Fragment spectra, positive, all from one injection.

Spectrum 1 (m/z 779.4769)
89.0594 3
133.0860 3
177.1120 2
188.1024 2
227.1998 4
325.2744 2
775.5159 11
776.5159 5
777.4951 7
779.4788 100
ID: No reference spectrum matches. No confident formula. By mass alone: 89.0594 C4H9O2+. Elutes at 6.6 min.

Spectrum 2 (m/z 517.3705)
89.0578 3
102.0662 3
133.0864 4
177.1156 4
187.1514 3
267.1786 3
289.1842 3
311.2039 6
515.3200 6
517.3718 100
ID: Tentative composition C26H54NaO8+. Another ion of the same compound would help confirm this. Elutes at 6.6 min.

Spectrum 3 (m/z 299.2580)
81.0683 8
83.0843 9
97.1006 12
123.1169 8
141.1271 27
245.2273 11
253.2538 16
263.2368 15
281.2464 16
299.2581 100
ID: Likely formula C18H34O3 ([M+H]+, ion C18H35O3+). Confidence 0.88. Elutes at 6.6 min.
Candidates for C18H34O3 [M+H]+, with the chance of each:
10-Oxooctadecanoic acid, CCCCCCCCC(=O)CCCCCCCCC(=O)O (26%)
FA 18:1+1O, CCCCCCCCC1OC1CCCCCCCC(=O)O (5%)
not listed (69%)
Peak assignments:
299.2581: C18H35O3+ (precursor)
281.2464: C18H33O2+ (loss of H2O)
263.2368: C18H31O+ (loss of 2 H2O)
245.2273: C18H29+ (loss of 3 H2O)
141.1271: C9H17O+
123.1169: C9H15+
97.1006: C7H13+

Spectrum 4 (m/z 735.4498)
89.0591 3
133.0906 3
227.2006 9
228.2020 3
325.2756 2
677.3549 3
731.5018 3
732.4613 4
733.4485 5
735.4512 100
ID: Tentative composition C35H68NaO14+. Another ion of the same compound would help confirm this. Elutes at 6.6 min.

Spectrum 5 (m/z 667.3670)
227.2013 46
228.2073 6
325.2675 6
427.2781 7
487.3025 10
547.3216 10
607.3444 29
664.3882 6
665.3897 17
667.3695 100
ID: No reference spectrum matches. No confident formula. Mass differences fit C2H4O2 to 607.3444, C6H12O6 to 487.3025. Elutes at 6.7 min.

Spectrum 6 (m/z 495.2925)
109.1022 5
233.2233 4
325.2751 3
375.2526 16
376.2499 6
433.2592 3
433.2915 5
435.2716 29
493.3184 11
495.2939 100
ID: Tentative composition C25H44NaO8+. Confidence 0.83. Elutes at 6.7 min.
Peak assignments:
495.2939: C25H44NaO8+ (precursor)
435.2716: C23H40NaO6+ (loss of C2H4O2)
433.2915: C24H42NaO5+ (loss of CH2O3)
375.2526: C23H35O4+

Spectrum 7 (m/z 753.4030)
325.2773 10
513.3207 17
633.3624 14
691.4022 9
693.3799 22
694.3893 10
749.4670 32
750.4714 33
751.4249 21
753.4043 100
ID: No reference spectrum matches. No confident formula. Mass differences fit C2H4O2 to 693.3799. Elutes at 6.7 min.

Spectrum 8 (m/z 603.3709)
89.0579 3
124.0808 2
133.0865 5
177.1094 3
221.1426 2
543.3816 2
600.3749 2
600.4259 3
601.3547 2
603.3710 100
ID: Tentative composition C29H56NaO11+. Another ion of the same compound would help confirm this. Elutes at 6.7 min.

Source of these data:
Organism: Homo sapiens
Acquired on: maXis impact HD
Extract: 90% ethanol-water
Method: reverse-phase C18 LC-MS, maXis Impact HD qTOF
Material: stool (fecal swab)
Title: American Gut Phase 1 - Metabolomics
MassIVE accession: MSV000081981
